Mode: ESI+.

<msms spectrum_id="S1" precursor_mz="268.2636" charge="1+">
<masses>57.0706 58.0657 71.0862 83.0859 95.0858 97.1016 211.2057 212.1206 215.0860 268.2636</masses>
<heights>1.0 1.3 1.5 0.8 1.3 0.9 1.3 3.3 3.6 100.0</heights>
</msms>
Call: Ion formula C17H34NO+; adduct and structure open. Estimated probability 1.00. tR 6.9 min.
Peaks: m/z 57.0706 C4H9+; m/z 58.0657 C3H8N+; m/z 71.0862 C5H11+; m/z 83.0859 C6H11+; m/z 95.0858 C7H11+; m/z 97.1016 C7H13+; m/z 211.2057 C14H27O+; m/z 268.2636 precursor

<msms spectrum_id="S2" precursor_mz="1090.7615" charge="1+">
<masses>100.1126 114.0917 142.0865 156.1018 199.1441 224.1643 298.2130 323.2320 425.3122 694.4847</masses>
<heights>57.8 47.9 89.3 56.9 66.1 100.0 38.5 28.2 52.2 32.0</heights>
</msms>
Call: Likely formula C55H99N11O11 ([M+H]+, ion C55H100N11O11+). Estimated probability 0.78. tR 6.8 min.
Structure candidates for C55H99N11O11 [M+H]+, most likely first: CCC1NC(=O)CN(C)C(=O)C(C(C)C)N(C)C(=O)C(CC(C)C)N(C)C(=O)C(CC(C)C)N(C)C(=O)C(C)NC(=O)C(C)NC(=O)C(CC(C)C)N(C)C(=O)C(C(C)C)NC(=O)C(CC(C)C)N(C)C(=O)CN(C)C1=O 17%; other 83%
Peaks: m/z 100.1126 C6H14N+; m/z 114.0917 C6H12NO+; m/z 142.0865 C7H12NO2+; m/z 156.1018 C8H14NO2+; m/z 199.1441 C10H19N2O2+; m/z 224.1643 C11H20N4O+•; m/z 298.2130 C15H28N3O3+; m/z 323.2320 C14H27N8O+

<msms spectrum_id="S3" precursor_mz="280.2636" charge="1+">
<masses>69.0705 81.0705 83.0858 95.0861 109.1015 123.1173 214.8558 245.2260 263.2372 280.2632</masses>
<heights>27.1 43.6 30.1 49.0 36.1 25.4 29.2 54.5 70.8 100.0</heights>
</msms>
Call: Ion formula C18H34NO+; adduct and structure open. Likely class: Fatty Acyls. Estimated probability 1.00. tR 6.6 min.
Peaks: m/z 69.0705 C5H9+; m/z 81.0705 C6H9+; m/z 83.0858 C6H11+; m/z 95.0861 C7H11+; m/z 109.1015 C8H13+; m/z 123.1173 C9H15+; m/z 263.2372 C18H31O+; m/z 280.2632 precursor

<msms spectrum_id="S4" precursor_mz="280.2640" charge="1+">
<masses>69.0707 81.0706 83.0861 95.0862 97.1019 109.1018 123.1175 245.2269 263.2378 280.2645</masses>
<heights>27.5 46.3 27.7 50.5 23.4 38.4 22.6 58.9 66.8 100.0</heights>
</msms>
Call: Ion formula C18H34NO+; adduct and structure open. Likely class: Fatty Acyls. Estimated probability 1.00. tR 6.8 min.
Peaks: m/z 69.0707 C5H9+; m/z 81.0706 C6H9+; m/z 83.0861 C6H11+; m/z 95.0862 C7H11+; m/z 97.1019 C7H13+; m/z 109.1018 C8H13+; m/z 123.1175 C9H15+; m/z 245.2269 C18H29+; m/z 263.2378 C18H31O+; m/z 280.2645 precursor

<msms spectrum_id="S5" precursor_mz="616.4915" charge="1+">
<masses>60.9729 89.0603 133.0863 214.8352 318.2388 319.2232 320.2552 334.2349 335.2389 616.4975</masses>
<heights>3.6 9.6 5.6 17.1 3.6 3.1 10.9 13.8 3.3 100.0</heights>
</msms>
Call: Small ions: 133.0863 C6H13O3+, 89.0603 C4H9O2+. Commonly read as 133.0863 (polyethylene glycol unit), 89.0603 (polyethylene glycol unit), though other structures fit. tR 6.4 min.

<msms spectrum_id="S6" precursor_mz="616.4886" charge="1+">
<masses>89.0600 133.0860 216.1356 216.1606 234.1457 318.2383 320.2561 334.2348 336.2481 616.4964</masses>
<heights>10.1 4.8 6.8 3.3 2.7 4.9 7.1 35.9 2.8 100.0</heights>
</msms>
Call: Small ions: 89.0600 C4H9O2+. Commonly read as 89.0600 (polyethylene glycol unit), though other structures fit. tR 6.6 min.

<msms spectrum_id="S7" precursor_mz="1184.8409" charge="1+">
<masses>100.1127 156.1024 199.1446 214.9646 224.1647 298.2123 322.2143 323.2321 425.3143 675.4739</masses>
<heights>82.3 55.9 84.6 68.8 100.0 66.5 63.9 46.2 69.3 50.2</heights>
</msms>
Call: Tentatively CC=CCC(C)C=C1C(=O)NC(CC)C(=O)N(C)CC(=O)N(C)C(CC(C)C)C(=O)NC(C(C)C)C(=O)N(C)C(CC(C)C)C(=O)NC(C)C(=O)NC(C)C(=O)N(C)C(CC(C)C)C(=O)N(C)C(CC(C)C)C(=O)N(C)C(C(C)C)C(=O)N1C or a related isomer (C62H109N11O11, [M+H]+). Estimated probability 0.52. tR 6.3 min.
Structure candidates, most likely first: CC=CCC(C)C=C1C(=O)NC(CC)C(=O)N(C)CC(=O)N(C)C(CC(C)C)C(=O)NC(C(C)C)C(=O)N(C)C(CC(C)C)C(=O)NC(C)C(=O)NC(C)C(=O)N(C)C(CC(C)C)C(=O)N(C)C(CC(C)C)C(=O)N(C)C(C(C)C)C(=O)N1C as [M+H]+ 21%; CC=CCC(C)C1CC(C)C2C(=O)N(C)C1C(=O)NC(CC)C(=O)N(C)CC(=O)N(C)C(CC(C)C)C(=O)NC(C(C)C)C(=O)N(C)C(CC(C)C)C(=O)NC(C)C(=O)NC(C)C(=O)N(C)C(CC(C)C)C(=O)N(C)C(CC(C)C)C(=O)N2C as [M+H]+ 5%; Isocyclosporin A, CC=CCC(C)C1OC(=O)C(C(C)C)N(C)C(=O)C(CC(C)C)N(C)C(=O)C(CC(C)C)N(C)C(=O)C(C)NC(=O)C(C)NC(=O)C(CC(C)C)N(C)C(=O)C(C(C)C)NC(=O)C(CC(C)C)N(C)C(=O)CN(C)C(=O)C(CC)NC(=O)C1NC as [M+H-H2O]+ 3%; other 71%
Peaks: m/z 100.1127 C6H14N+; m/z 156.1024 C8H14NO2+; m/z 199.1446 C10H19N2O2+; m/z 224.1647 C13H22NO2+; m/z 298.2123 C13H26N6O2+•; m/z 322.2143 C17H28N3O3+; m/z 323.2321 C14H27N8O+

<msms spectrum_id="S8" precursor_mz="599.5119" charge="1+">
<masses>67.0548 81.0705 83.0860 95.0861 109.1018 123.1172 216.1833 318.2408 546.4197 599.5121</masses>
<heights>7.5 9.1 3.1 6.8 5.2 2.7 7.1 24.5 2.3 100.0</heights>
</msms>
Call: Small ions: 123.1172 C9H15+, 109.1018 C8H13+, 95.0861 C7H11+, 83.0860 C6H11+, 81.0705 C6H9+, 67.0548 C5H7+. tR 7.1 min.

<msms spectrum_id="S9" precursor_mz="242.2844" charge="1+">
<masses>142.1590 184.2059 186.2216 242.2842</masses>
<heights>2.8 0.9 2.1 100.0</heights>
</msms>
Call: Likely Tetrabutylammonium, CCCC[N+](CCCC)(CCCC)CCCC or a close isomer (C16H36N, [M]+). Estimated probability 0.88. tR 6.6 min.
Structure candidates for C16H36N [M]+, most likely first: Tetrabutylammonium, CCCC[N+](CCCC)(CCCC)CCCC 48%; other 52%
Peaks: m/z 142.1590 C9H20N+; m/z 184.2059 C12H26N+; m/z 186.2216 C12H28N+; m/z 242.2842 precursor

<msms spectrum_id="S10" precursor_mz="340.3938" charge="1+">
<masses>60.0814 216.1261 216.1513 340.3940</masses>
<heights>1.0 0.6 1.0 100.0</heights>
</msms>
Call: Ion formula probably C23H50N+. A better scan would help confirm this. tR 7.1 min.

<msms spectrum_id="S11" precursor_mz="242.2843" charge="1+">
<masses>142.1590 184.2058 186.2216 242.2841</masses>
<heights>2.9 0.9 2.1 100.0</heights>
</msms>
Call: Likely Tetrabutylammonium, CCCC[N+](CCCC)(CCCC)CCCC or a close isomer (C16H36N, [M]+). Likely class: Organonitrogen compounds. Estimated probability 0.88. tR 6.4 min.
Structure candidates for C16H36N [M]+, most likely first: Tetrabutylammonium, CCCC[N+](CCCC)(CCCC)CCCC 48%; other 52%
Peaks: m/z 142.1590 C9H20N+; m/z 184.2058 C12H26N+; m/z 186.2216 C12H28N+; m/z 242.2841 precursor

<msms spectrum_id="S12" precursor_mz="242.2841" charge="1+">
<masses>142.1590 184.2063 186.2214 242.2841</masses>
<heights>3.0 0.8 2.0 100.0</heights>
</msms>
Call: Likely Tetrabutylammonium, CCCC[N+](CCCC)(CCCC)CCCC or a close isomer (C16H36N, [M]+). Estimated probability 0.88. tR 7.0 min.
Structure candidates for C16H36N [M]+, most likely first: Tetrabutylammonium, CCCC[N+](CCCC)(CCCC)CCCC 48%; other 52%
Peaks: m/z 142.1590 C9H20N+; m/z 184.2063 C12H26N+; m/z 186.2214 C12H28N+; m/z 242.2841 precursor

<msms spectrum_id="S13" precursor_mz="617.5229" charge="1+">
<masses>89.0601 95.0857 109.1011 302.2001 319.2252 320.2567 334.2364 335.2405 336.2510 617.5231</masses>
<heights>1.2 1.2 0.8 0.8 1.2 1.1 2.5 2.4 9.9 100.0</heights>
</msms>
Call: Small ions: 109.1011 C8H13+, 95.0857 C7H11+, 89.0601 C4H9O2+. tR 6.6 min.

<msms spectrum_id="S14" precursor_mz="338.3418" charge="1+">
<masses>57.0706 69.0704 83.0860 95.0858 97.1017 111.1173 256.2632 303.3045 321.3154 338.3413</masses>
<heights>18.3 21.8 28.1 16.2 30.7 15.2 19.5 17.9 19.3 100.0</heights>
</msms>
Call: Likely formula C22H43NO ([M+H]+, ion C22H44NO+). Estimated probability 0.76. tR 6.5 min.
Peaks: m/z 57.0706 C4H9+; m/z 69.0704 C5H9+; m/z 83.0860 C6H11+; m/z 95.0858 C7H11+; m/z 97.1017 C7H13+; m/z 111.1173 C8H15+; m/z 321.3154 C22H41O+; m/z 338.3413 precursor

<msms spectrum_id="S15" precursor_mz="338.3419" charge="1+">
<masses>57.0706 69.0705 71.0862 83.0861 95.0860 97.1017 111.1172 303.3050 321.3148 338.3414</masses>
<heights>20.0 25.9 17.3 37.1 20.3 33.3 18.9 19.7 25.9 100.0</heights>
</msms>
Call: Likely formula C22H43NO ([M+H]+, ion C22H44NO+). Likely class: Fatty Acyls. Estimated probability 0.96. tR 6.7 min.
Peaks: m/z 57.0706 C4H9+; m/z 69.0705 C5H9+; m/z 71.0862 C5H11+; m/z 83.0861 C6H11+; m/z 95.0860 C7H11+; m/z 97.1017 C7H13+; m/z 111.1172 C8H15+; m/z 303.3050 C22H39+; m/z 338.3414 precursor

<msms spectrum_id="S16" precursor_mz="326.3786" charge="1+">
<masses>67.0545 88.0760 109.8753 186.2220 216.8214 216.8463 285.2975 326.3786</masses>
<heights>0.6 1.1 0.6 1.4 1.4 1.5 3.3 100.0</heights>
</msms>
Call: Ion formula probably C22H48N+. tR 6.6 min.

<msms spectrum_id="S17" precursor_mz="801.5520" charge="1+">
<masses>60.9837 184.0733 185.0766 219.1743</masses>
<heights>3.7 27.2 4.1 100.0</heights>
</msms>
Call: Ion formula probably C48H73N4O6+. Estimated probability 0.64. tR 7.1 min.
Structure candidates for C48H69N3O6 [M+NH4]+, most likely first: Irganox 3114, CC(C)(C)c1cc(Cn2c(=O)n(Cc3cc(C(C)(C)C)c(O)c(C(C)(C)C)c3)c(=O)n(Cc3cc(C(C)(C)C)c(O)c(C(C)(C)C)c3)c2=O)cc(C(C)(C)C)c1O 30%; other 70%
Peaks: m/z 219.1743 C15H23O+

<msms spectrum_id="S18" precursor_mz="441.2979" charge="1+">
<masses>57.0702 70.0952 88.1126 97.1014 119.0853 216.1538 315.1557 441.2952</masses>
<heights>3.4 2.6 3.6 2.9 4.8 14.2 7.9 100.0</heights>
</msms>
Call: Small ions: 97.1014 C7H13+, 88.1126 C5H14N+, 57.0702 C4H9+. tR 6.4 min.

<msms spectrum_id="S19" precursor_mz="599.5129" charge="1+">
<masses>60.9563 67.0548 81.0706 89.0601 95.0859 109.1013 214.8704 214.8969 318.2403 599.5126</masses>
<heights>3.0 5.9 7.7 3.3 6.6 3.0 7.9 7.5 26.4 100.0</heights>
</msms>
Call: Small ions: 109.1013 C8H13+, 95.0859 C7H11+, 89.0601 C4H9O2+, 81.0706 C6H9+, 67.0548 C5H7+. tR 6.6 min.

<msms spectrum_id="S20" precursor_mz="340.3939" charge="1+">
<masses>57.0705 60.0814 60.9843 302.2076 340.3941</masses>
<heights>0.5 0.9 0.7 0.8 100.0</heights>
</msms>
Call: Ion formula probably C23H50N+. A better scan would help confirm this. tR 6.9 min.

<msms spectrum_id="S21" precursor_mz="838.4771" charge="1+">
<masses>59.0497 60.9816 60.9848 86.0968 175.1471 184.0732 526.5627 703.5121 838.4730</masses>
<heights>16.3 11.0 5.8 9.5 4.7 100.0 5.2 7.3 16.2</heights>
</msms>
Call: Small ions: 86.0968 C5H12N+, 59.0497 C3H7O+. tR 6.7 min.

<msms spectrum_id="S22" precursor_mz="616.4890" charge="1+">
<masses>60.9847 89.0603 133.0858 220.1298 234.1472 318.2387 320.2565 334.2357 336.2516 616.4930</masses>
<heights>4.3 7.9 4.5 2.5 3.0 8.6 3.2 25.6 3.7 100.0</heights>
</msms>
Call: Small ions: 89.0603 C4H9O2+. Commonly read as 89.0603 (polyethylene glycol unit), though other structures fit. tR 7.0 min.

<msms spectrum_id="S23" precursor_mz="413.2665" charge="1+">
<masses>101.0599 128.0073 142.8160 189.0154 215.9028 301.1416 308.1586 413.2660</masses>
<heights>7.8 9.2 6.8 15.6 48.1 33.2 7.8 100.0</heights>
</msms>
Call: Ion formula probably C24H38NaO4+. tR 7.0 min.

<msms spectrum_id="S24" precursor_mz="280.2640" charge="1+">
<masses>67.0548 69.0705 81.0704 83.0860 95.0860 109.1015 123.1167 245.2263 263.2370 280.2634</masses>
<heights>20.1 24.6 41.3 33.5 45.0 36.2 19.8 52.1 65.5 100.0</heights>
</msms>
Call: Ion formula C18H34NO+; adduct and structure open. Estimated probability 1.00. tR 6.5 min.
Peaks: m/z 67.0548 C5H7+; m/z 69.0705 C5H9+; m/z 81.0704 C6H9+; m/z 83.0860 C6H11+; m/z 95.0860 C7H11+; m/z 109.1015 C8H13+; m/z 123.1167 C9H15+; m/z 263.2370 C18H31O+; m/z 280.2634 precursor

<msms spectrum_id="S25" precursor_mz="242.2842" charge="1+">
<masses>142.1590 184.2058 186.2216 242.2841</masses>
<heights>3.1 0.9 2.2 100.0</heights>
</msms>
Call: Likely Tetrabutylammonium, CCCC[N+](CCCC)(CCCC)CCCC or a close isomer (C16H36N, [M]+). Estimated probability 0.88. tR 6.8 min.
Structure candidates for C16H36N [M]+, most likely first: Tetrabutylammonium, CCCC[N+](CCCC)(CCCC)CCCC 48%; other 52%
Peaks: m/z 142.1590 C9H20N+; m/z 184.2058 C12H26N+; m/z 186.2216 C12H28N+; m/z 242.2841 precursor

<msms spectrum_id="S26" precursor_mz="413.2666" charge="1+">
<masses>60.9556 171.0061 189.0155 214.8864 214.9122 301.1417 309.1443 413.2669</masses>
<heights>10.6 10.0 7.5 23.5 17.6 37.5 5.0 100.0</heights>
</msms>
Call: Tentatively Diisooctyl phthalate, CC(C)CCCCCOC(=O)c1ccccc1C(=O)OCCCCCC(C)C or a related isomer (C24H38O4, [M+Na]+). tR 6.4 min.

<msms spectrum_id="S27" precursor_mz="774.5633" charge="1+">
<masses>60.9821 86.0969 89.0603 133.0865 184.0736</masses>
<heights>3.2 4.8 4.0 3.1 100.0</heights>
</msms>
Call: Likely formula C42H80NO9P ([M+H]+, ion C42H81NO9P+). Estimated probability 0.84. tR 7.0 min.
Peaks: m/z 86.0969 C5H12N+; m/z 184.0736 C5H15NO4P+

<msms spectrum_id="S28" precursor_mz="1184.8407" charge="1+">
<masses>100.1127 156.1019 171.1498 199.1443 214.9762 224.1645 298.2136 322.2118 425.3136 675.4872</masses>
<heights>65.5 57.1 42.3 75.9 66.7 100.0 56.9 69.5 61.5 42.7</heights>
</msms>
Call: Tentatively CC=CCC(C)C=C1C(=O)NC(CC)C(=O)N(C)CC(=O)N(C)C(CC(C)C)C(=O)NC(C(C)C)C(=O)N(C)C(CC(C)C)C(=O)NC(C)C(=O)NC(C)C(=O)N(C)C(CC(C)C)C(=O)N(C)C(CC(C)C)C(=O)N(C)C(C(C)C)C(=O)N1C or a related isomer (C62H109N11O11, [M+H]+). Estimated probability 0.52. tR 6.9 min.
Structure candidates, most likely first: CC=CCC(C)C=C1C(=O)NC(CC)C(=O)N(C)CC(=O)N(C)C(CC(C)C)C(=O)NC(C(C)C)C(=O)N(C)C(CC(C)C)C(=O)NC(C)C(=O)NC(C)C(=O)N(C)C(CC(C)C)C(=O)N(C)C(CC(C)C)C(=O)N(C)C(C(C)C)C(=O)N1C as [M+H]+ 21%; CC=CCC(C)C1CC(C)C2C(=O)N(C)C1C(=O)NC(CC)C(=O)N(C)CC(=O)N(C)C(CC(C)C)C(=O)NC(C(C)C)C(=O)N(C)C(CC(C)C)C(=O)NC(C)C(=O)NC(C)C(=O)N(C)C(CC(C)C)C(=O)N(C)C(CC(C)C)C(=O)N2C as [M+H]+ 5%; Isocyclosporin A, CC=CCC(C)C1OC(=O)C(C(C)C)N(C)C(=O)C(CC(C)C)N(C)C(=O)C(CC(C)C)N(C)C(=O)C(C)NC(=O)C(C)NC(=O)C(CC(C)C)N(C)C(=O)C(C(C)C)NC(=O)C(CC(C)C)N(C)C(=O)CN(C)C(=O)C(CC)NC(=O)C1NC as [M+H-H2O]+ 3%; other 71%
Peaks: m/z 100.1127 C6H14N+; m/z 156.1019 C8H14NO2+; m/z 171.1498 C9H19N2O+; m/z 199.1443 C10H19N2O2+; m/z 224.1645 C13H22NO2+; m/z 298.2136 C15H28N3O3+; m/z 322.2118 C13H24N9O+

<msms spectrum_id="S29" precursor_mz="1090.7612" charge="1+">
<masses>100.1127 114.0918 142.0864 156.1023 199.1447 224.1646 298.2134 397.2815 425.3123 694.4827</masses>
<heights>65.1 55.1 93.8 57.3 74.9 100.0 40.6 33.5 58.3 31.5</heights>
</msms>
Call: Likely formula C55H99N11O11 ([M+H]+, ion C55H100N11O11+). Estimated probability 0.78. tR 6.4 min.
Structure candidates for C55H99N11O11 [M+H]+, most likely first: CCC1NC(=O)CN(C)C(=O)C(C(C)C)N(C)C(=O)C(CC(C)C)N(C)C(=O)C(CC(C)C)N(C)C(=O)C(C)NC(=O)C(C)NC(=O)C(CC(C)C)N(C)C(=O)C(C(C)C)NC(=O)C(CC(C)C)N(C)C(=O)CN(C)C1=O 17%; other 83%
Peaks: m/z 100.1127 C6H14N+; m/z 114.0918 C6H12NO+; m/z 142.0864 C7H12NO2+; m/z 156.1023 C8H14NO2+; m/z 199.1447 C10H19N2O2+; m/z 224.1646 C13H22NO2+; m/z 298.2134 C15H28N3O3+

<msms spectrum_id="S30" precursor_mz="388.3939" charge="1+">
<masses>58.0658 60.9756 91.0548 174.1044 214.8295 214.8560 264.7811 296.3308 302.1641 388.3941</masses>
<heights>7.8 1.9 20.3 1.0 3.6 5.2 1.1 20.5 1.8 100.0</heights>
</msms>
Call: Small ions: 91.0548 C7H7+, 58.0658 C3H8N+. Commonly read as 91.0548 (benzyl or tropylium), though other structures fit. tR 6.4 min.

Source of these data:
Species: Mus musculus
MS platform: Thermo Q Exactive HF-X Orbitrap
Extract: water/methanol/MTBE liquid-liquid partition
Strain: C57BL/6J
Method: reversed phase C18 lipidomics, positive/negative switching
Material: liver
Genotype: wild type
Sample: experimental factor(s): p53 +/+
Project: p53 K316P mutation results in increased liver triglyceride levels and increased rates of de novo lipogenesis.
